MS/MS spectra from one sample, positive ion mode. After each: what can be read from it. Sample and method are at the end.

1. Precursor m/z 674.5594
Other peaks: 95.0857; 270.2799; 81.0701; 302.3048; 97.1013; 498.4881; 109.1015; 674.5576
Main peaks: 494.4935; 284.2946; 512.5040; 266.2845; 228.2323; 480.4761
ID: Probably HexCer 32:0;O2, C38H75NO8, as [M+H]+. (p = 0.75). RT = 569 s.
Fragment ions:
  674.5576 precursor
  512.5040 C32H66NO3+
  498.4881 C31H64NO3+
  494.4935 C32H64NO2+
  480.4761 C31H62NO2+
  302.3048 C18H40NO2+
  284.2946 C18H38NO+
  270.2799 C17H36NO+
  266.2845 C18H36N+
  228.2323 C14H30NO+
  109.1015 C8H13+
  97.1013 C7H13+
  95.0857 C7H11+
  81.0701 C6H9+

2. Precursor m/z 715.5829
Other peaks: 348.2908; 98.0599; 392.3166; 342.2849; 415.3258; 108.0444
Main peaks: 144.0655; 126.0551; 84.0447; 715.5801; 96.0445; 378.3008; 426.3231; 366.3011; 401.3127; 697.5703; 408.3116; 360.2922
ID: Tentatively the lipid HexCer 32:0;O2 (C38H75NO8, [M+CH3CN+H]+). Another ion of the same compound would help confirm this. (p = 0.53). RT = 574 s.
Fragment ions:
  715.5801 precursor
  426.3231 C24H44NO5+
  392.3166 C24H42NO3+
  378.3008 C23H40NO3+
  366.3011 C22H40NO3+
  348.2908 C22H38NO2+
  144.0655 C6H10NO3+
  126.0551 C6H8NO2+
  108.0444 C6H6NO+
  98.0599 C5H8NO+
  96.0445 C5H6NO+
  84.0447 C4H6NO+

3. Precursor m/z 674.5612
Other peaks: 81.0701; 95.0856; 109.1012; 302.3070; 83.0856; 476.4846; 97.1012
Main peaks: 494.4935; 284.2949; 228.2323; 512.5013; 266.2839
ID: Probably HexCer 32:0;O2, C38H75NO8, as [M+H]+. (p = 0.76). RT = 575 s.
Fragment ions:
  494.4935 C32H64NO2+
  476.4846 C32H62NO+
  284.2949 C18H38NO+
  266.2839 C18H36N+
  228.2323 C14H30NO+
  109.1012 C8H13+
  97.1012 C7H13+
  95.0856 C7H11+
  83.0856 C6H11+
  81.0701 C6H9+

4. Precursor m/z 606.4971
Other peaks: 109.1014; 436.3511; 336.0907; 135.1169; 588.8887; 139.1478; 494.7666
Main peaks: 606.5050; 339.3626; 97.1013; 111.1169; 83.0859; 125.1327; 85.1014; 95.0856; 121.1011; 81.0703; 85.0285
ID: Small ions: 139.1478 C10H19+, 135.1169 C10H15+, 125.1327 C9H17+, 121.1011 C9H13+, 111.1169 C8H15+, 109.1014 C8H13+, 97.1013 C7H13+, 95.0856 C7H11+, 85.1014 C6H13+, 85.0285 C4H5O2+, 83.0859 C6H11+, 81.0703 C6H9+. RT = 575 s

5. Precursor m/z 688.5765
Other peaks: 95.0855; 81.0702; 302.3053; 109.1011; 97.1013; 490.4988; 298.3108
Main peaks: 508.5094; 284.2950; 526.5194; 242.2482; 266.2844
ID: Tentatively the lipid HexCer 33:0;O2 (C39H77NO8, [M+H]+). (p = 0.60). RT = 582 s.
Fragment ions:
  526.5194 C33H68NO3+
  508.5094 C33H66NO2+
  490.4988 C33H64NO+
  302.3053 C18H40NO2+
  298.3108 C19H40NO+
  284.2950 C18H38NO+
  266.2844 C18H36N+
  242.2482 C15H32NO+
  109.1011 C8H13+
  97.1013 C7H13+
  95.0855 C7H11+
  81.0702 C6H9+

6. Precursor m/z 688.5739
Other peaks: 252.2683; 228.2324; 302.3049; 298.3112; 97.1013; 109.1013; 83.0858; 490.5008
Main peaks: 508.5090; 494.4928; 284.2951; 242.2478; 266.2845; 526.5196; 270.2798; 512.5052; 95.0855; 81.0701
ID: Tentatively the lipid HexCer 33:0;O2 (C39H77NO8, [M+H]+). (p = 0.58). RT = 589 s.
Fragment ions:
  526.5196 C33H68NO3+
  512.5052 C32H66NO3+
  508.5090 C33H66NO2+
  494.4928 C32H64NO2+
  302.3049 C18H40NO2+
  298.3112 C19H40NO+
  284.2951 C18H38NO+
  270.2798 C17H36NO+
  266.2845 C18H36N+
  252.2683 C17H34N+
  242.2478 C15H32NO+
  228.2324 C14H30NO+
  109.1013 C8H13+
  97.1013 C7H13+
  95.0855 C7H11+
  83.0858 C6H11+
  81.0701 C6H9+

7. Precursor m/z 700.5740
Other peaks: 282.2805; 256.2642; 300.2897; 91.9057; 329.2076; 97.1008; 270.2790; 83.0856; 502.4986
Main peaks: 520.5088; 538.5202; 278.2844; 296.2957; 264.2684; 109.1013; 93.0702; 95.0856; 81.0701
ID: Tentatively the lipid HexCer 34:1;O2 (C40H77NO8, [M+H]+). (p = 0.52). RT = 591 s.
Fragment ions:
  538.5202 C34H68NO3+
  520.5088 C34H66NO2+
  502.4986 C34H64NO+
  300.2897 C18H38NO2+
  296.2957 C19H38NO+
  282.2805 C18H36NO+
  278.2844 C19H36N+
  270.2790 C17H36NO+
  264.2684 C18H34N+
  256.2642 C16H34NO+
  109.1013 C8H13+
  97.1008 C7H13+
  95.0856 C7H11+
  93.0702 C7H9+
  83.0856 C6H11+
  81.0701 C6H9+

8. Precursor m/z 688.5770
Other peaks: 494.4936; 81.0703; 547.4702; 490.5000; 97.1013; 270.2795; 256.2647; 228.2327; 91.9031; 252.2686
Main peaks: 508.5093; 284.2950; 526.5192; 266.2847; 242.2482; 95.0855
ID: Small ions: 95.0855 C7H11+, 81.0703 C6H9+. RT = 594 s

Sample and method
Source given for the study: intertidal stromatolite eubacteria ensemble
Instrument: Q Exactive
Preparation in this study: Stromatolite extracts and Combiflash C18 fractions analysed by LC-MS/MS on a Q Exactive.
Run details: setting: intertidal pool
Study: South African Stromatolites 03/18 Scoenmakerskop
